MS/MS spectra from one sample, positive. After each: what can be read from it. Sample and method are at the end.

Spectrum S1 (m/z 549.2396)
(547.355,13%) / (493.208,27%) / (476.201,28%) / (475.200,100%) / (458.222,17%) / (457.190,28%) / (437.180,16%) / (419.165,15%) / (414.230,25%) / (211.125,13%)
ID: Formula: undetermined. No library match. RT = 5.0 min

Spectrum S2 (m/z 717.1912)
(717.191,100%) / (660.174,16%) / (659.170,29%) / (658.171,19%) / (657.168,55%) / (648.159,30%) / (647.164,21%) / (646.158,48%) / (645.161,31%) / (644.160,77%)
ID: Mass differences fit C2H4O2 to 657.168. Formula: undetermined. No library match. RT = 4.2 min

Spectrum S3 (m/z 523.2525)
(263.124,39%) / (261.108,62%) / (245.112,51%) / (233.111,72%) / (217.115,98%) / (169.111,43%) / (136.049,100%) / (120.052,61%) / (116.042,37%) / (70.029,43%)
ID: By mass alone: 70.029 C3H4NO+. Formula: undetermined. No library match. RT = 3.0 min

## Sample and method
Organism listed for the study: Skin microbe isolates
Acquired on: impact HD
Sample metadata: extract: SPE HLB, 100% MeOH elution; medium: TSB; setting: human skin isolate; material: culture extract of skin isolate
Dataset: Human Skin Microbiome Isolates
